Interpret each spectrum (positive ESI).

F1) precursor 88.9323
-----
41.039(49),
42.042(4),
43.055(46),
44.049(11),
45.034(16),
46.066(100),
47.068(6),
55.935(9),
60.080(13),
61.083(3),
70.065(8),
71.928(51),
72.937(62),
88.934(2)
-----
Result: Reads as iron adduct ion (FeHO2+).

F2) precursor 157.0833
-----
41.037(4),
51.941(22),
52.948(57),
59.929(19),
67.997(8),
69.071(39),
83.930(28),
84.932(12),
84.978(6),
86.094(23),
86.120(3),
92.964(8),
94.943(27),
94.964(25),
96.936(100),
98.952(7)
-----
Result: Reads as inorganic or metal-containing ion.

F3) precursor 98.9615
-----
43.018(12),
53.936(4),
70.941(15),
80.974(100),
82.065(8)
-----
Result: Reads as inorganic or metal-containing ion.

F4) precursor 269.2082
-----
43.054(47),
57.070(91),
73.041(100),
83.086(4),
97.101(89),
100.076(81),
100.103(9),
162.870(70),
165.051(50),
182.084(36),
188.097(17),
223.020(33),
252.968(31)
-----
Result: Small ions: 57.070 C4H9+, 43.054 C3H7+.

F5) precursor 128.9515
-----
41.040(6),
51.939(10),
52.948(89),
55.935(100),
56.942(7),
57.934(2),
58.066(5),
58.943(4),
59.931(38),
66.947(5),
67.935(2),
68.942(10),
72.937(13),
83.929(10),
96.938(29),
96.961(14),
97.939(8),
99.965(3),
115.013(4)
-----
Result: Reads as inorganic or metal-containing ion.

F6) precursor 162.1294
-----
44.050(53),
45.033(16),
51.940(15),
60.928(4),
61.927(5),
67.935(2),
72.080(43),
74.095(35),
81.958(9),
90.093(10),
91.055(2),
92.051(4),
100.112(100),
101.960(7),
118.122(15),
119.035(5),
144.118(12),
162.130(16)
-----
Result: Mass differences fit H2O to 144.118. Small ions: 100.112 C6H14N+, 74.095 C4H12N+, 72.080 C4H10N+, 44.050 C2H6N+.

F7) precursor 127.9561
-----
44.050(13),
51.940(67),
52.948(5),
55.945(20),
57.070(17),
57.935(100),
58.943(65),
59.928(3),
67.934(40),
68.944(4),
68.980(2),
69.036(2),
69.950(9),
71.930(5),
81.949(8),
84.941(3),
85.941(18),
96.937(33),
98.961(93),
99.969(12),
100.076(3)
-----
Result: Reads as inorganic or metal-containing ion.

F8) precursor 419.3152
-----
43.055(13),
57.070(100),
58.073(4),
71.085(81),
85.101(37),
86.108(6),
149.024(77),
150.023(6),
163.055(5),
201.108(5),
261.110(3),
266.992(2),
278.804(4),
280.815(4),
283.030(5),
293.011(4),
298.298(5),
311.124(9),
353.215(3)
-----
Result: Best ion formula, uncertain: C26H43O4+. The call may need more than this one scan.
Peak formulas, by exact mass: 85.101 C6H13+; 71.085 C5H11+; 57.070 C4H9+; 43.055 C3H7+

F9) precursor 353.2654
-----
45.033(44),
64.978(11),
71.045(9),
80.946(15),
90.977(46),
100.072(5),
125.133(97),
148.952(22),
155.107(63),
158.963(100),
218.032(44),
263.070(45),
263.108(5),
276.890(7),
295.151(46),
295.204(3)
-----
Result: Small ions: 125.133 C9H17+, 45.033 C2H5O+.

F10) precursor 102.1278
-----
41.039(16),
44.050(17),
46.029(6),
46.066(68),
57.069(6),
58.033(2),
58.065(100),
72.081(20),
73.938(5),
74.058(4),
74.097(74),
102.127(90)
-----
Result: Likely Triethylamine, CCN(CC)CC (C6H15N, [M+H]+).
Peak formulas, by exact mass: 102.127 precursor; 74.097 C4H12N+ (loss of C2H4); 72.081 C4H10N+ (loss of C2H6); 58.065 C3H8N+ (loss of C3H8); 57.069 C4H9+ (loss of C2H7N); 46.066 C2H8N+ (loss of C4H8); 44.050 C2H6N+ (loss of C4H10); 41.039 C3H5+ (loss of C3H11N)
Ranked candidates for C6H15N [M+H]+: 0.80 Triethylamine, CCN(CC)CC; 0.20 something else

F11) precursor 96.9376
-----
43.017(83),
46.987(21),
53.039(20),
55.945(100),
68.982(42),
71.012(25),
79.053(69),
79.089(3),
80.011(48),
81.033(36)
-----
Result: No confident match or formula.

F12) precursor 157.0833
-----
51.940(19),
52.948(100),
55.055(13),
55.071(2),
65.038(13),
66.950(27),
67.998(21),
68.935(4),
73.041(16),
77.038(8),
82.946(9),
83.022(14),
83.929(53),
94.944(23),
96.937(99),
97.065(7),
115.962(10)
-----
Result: Reads as inorganic or metal-containing ion.

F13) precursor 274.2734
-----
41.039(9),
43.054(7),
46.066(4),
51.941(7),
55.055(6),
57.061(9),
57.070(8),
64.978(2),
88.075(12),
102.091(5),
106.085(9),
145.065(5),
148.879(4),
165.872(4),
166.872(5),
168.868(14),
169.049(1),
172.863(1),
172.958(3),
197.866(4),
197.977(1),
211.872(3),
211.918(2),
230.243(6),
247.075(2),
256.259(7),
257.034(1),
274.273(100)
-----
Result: Ion formula C16H36NO2+; adduct and structure open.

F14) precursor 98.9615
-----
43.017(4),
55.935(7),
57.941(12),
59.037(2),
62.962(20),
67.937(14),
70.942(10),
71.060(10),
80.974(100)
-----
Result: Reads as inorganic or metal-containing ion.

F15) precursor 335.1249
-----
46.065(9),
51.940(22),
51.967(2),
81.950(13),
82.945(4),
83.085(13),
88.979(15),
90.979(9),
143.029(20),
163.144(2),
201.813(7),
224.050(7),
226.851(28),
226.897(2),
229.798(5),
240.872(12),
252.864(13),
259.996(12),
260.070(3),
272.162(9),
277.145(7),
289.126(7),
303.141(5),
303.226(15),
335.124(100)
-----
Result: Small ions: 83.085 C6H11+, 46.065 C2H8N+.

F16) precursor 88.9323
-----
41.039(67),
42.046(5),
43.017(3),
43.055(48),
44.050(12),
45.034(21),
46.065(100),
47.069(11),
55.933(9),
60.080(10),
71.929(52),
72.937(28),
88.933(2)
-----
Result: Reads as iron adduct ion (FeHO2+).

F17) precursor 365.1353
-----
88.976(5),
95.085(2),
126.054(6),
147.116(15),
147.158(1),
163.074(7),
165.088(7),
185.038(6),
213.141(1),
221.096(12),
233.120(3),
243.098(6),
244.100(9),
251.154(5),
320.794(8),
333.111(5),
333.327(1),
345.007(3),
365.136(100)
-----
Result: Small ions: 95.085 C7H11+.

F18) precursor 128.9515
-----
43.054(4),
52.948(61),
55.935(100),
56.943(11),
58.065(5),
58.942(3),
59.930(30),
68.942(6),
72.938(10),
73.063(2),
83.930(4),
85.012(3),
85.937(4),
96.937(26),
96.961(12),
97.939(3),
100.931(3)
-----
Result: Reads as inorganic or metal-containing ion.

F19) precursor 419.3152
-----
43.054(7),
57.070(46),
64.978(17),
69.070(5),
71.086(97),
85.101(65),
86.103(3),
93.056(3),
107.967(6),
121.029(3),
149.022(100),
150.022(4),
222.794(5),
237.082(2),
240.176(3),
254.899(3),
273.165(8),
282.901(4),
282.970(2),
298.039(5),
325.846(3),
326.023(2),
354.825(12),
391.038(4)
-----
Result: Tentative formulas, best first: C26H43O4+ 0.63. The first would be C26H42O4 as [M+H]+. If C26H43O4+: fragments: 149.022 C8H5O3+, 85.101 C6H13+, 71.086 C5H11+, 69.070 C5H9+, 57.070 C4H9+, 43.054 C3H7+. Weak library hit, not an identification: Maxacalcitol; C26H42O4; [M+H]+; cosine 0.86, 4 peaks.

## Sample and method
Sample origin: Homo sapiens
MS platform: 6545 Q-TOF LC/MS
Study: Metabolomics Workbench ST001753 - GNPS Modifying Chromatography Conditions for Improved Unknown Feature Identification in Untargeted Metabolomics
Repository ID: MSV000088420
